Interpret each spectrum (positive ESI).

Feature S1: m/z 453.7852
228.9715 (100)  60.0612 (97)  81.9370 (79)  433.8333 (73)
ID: Likely inorganic or metal-containing ion. Confidence 0.65. Retention 23.0 min. Collision energy 23.

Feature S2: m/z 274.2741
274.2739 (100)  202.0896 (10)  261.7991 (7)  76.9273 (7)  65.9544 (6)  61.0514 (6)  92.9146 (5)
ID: Ion formula probably C16H36NO2+. This scan alone may not settle the call. Retention 22.9 min. Collision energy 23.

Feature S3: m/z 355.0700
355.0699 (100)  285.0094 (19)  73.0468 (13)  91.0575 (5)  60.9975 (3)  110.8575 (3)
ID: Likely siloxane background ion. This scan alone may not settle the call. Confidence 0.93. Retention 22.9 min. Collision energy 23.

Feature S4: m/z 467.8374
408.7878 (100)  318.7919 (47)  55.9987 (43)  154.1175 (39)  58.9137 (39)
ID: Likely inorganic or metal-containing ion. Confidence 0.65. Retention 23.0 min. Collision energy 23.

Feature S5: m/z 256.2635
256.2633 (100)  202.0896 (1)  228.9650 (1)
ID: Ion formula probably C16H34NO+. Another ion of the same compound would help confirm this. Retention 22.9 min. Collision energy 23.

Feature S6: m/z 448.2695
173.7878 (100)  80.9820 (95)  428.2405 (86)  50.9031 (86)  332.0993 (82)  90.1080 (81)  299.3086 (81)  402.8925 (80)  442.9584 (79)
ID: Ion formula probably C25H38NO6+. This scan alone may not settle the call. Some main peaks are unassigned, so the spectrum may be mixed. Retention 22.9 min. Collision energy 23.

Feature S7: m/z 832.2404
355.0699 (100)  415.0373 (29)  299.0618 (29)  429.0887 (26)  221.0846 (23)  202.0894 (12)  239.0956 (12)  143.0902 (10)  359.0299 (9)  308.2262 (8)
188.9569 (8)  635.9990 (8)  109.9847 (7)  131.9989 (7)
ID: Likely siloxane background ion. Confidence 0.95. Retention 22.9 min. Collision energy 23.

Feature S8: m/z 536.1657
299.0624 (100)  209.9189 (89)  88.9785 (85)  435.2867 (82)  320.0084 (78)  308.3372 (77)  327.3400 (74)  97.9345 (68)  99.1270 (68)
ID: Likely siloxane background ion. This scan alone may not settle the call. Confidence 0.93. Retention 22.9 min. Collision energy 23.

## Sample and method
Species: Homo sapiens
Instrument: Thermo Orbitrap Exploris 240
Time: 48 hours post infection
Strain: HFF-hTERT fibroblasts
Treatment: HCMV infection (TB40/E-GFP)
Material: cultured fibroblast cells
Study: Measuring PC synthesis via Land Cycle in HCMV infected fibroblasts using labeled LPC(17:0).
